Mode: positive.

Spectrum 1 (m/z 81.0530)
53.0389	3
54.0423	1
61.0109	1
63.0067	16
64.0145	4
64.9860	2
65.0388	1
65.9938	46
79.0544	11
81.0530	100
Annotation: Best ion formula, uncertain: C5H6N+. The selected precursor is its M+1 isotope peak. tR 160 s.

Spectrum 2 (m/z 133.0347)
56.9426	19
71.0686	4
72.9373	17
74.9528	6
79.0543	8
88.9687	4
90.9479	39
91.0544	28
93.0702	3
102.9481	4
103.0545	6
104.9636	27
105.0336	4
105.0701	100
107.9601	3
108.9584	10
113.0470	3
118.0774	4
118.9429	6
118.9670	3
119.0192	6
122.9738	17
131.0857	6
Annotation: No formula scored well. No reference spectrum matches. tR 160 s.

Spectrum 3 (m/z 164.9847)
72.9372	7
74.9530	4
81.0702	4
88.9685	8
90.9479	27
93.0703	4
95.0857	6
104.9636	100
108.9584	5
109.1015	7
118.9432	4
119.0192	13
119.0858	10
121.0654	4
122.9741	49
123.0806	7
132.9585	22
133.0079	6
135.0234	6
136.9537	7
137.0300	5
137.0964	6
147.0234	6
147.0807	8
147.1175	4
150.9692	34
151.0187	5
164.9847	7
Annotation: Reads as iron adduct ion (FeC3H9O4+). tR 161 s.

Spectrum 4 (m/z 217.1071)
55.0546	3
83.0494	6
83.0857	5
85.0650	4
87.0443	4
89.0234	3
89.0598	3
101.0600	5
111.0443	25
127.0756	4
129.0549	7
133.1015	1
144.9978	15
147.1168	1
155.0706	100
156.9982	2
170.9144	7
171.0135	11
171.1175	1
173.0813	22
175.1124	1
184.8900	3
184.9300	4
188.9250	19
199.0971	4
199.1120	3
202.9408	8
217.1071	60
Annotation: Ion C10H17O5+, likely [M+H]+ of C10H16O5; structure open. tR 162 s.
Ranked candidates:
Lactone G (AA-DEG), O=C1CCCCC(=O)OCCOCCO1 as [M+H]+, p=21%
bis(2-hydroxyethyl) hexanedioate, O=C(CCCCC(=O)OCCO)OCCO as [M+H-H2O]+, p=6%
none of these, p=73%

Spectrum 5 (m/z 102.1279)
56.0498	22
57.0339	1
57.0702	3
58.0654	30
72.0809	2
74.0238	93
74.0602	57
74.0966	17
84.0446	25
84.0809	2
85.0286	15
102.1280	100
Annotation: Mass differences fit C2H4 to 74.0966. Ion C6H16N+, likely [M+H]+ of C6H15N; structure open. tR 162 s.

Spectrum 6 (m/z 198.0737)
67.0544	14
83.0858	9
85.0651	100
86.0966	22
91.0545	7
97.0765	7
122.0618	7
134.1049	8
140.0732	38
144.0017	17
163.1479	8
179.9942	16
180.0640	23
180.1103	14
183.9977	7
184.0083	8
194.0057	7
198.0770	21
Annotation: Mass differences fit H2O to 180.0640. Best ion formula, uncertain: C7H13NNaO4+. tR 162 s.

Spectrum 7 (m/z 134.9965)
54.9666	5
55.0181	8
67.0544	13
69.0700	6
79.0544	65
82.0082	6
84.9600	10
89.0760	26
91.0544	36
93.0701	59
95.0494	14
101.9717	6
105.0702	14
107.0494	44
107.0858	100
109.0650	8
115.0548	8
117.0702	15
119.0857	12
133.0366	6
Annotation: Low-mass fragments fit 55.0181 C3H3O+. No formula scored well. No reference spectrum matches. tR 163 s.

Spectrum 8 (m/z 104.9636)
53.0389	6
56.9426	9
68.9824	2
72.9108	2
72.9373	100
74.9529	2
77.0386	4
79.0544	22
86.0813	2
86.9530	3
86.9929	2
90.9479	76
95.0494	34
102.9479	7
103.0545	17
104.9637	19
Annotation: Reads as iron adduct ion (FeCH5O2+). tR 163 s.

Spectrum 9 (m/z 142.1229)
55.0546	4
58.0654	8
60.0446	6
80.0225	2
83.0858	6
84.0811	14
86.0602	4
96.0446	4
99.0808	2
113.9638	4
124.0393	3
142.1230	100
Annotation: Mass differences fit C4H8 to 86.0602. Composition C8H16NO+; not identified further. This scan alone may not settle the call. tR 164 s.
Ranked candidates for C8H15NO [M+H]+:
2,2,5-trimethylpiperidin-3-one, CC1CNC(C)(C)C(=O)C1, p=10%
Retronecanol, CC1CCN2CCC(O)C12, p=9%
conhydrinone, CCC(=O)C1CCCCN1, p=8%
Pelletierine, CC(=O)CC1CCCCN1, p=8%
none of these, p=65%

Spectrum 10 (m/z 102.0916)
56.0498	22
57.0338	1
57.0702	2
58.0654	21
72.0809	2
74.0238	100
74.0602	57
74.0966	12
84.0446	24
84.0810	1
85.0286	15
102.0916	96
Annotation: Mass differences fit CO to 74.0966, C2H4 to 74.0602, C2H6O to 56.0498. Peaks explained: 74.0602 C3H8NO+, 58.0654 C3H8N+, 56.0498 C3H6N+. Composition C5H12NO+; not identified further. tR 164 s.

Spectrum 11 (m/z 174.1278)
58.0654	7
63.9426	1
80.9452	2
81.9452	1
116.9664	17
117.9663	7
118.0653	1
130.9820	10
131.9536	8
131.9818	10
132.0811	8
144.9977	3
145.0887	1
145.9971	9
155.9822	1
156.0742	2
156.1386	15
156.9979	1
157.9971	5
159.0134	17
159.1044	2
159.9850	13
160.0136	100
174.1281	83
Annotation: Best ion formula, uncertain: C12H16N+. This ion alone may not settle the call. Much of the strong signal is not assigned to this ion. tR 164 s.

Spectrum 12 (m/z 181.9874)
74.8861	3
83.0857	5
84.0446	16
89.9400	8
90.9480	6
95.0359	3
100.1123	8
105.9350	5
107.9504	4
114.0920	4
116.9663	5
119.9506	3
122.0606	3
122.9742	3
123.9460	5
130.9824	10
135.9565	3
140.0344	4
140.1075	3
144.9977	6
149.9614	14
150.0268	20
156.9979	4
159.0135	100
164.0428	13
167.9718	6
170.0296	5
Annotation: Likely inorganic or metal-containing ion. This scan alone may not settle the call. tR 164 s.

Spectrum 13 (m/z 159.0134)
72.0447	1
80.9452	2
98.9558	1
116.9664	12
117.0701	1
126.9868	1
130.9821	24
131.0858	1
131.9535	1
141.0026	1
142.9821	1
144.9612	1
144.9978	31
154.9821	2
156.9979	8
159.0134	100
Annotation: Mass differences fit C2H4 to 130.9821, C3H6 to 116.9664. No formula scored well. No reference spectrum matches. tR 165 s.

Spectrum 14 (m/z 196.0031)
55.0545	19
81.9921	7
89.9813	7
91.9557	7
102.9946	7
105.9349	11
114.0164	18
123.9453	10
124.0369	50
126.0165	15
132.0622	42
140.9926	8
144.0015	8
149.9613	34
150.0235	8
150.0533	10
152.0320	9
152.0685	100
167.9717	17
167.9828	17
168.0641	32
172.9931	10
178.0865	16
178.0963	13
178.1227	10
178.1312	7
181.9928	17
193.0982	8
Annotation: Reads as iron adduct ion (FeC4H12O5+). This scan alone may not settle the call. tR 166 s.

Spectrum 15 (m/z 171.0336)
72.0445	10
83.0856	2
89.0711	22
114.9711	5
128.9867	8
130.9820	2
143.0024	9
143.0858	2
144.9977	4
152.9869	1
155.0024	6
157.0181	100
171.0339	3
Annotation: Reads as calcium adduct ion (CaC7H10NNa+). tR 166 s.

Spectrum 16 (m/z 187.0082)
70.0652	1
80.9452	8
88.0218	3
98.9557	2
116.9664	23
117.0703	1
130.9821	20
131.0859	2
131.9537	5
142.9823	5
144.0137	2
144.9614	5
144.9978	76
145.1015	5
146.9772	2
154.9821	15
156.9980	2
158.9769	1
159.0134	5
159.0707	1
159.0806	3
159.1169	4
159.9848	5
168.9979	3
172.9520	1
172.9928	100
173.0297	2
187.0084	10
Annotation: Mass differences fit CH4O to 154.9821, C2H2O to 144.9978. No formula scored well. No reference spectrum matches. tR 168 s.

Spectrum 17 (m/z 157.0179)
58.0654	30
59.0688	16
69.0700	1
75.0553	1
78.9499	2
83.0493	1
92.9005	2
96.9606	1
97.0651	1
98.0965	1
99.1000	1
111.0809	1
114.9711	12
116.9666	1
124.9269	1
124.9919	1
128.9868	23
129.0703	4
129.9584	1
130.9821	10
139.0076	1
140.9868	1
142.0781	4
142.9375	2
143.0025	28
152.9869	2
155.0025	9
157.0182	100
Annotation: Mass differences fit C2H4 to 128.9868, C3H6 to 114.9711. No formula scored well. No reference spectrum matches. tR 168 s.

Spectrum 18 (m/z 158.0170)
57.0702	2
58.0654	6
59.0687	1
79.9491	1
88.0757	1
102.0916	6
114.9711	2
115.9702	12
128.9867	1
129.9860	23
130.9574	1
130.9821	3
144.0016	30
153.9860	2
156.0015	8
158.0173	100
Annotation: Likely metal adduct ion. tR 168 s.

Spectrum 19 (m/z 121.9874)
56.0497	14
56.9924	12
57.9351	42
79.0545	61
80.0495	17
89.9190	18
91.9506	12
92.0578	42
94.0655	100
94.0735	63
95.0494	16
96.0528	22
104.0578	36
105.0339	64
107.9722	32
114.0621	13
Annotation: No formula scored well. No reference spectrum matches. tR 169 s.

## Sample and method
Acquired on: Q Exactive HF
Material: river surface water
Method: LC-HRMS Q Exactive HF, positive mode
Setting: river, Luxembourg monitoring
Extract: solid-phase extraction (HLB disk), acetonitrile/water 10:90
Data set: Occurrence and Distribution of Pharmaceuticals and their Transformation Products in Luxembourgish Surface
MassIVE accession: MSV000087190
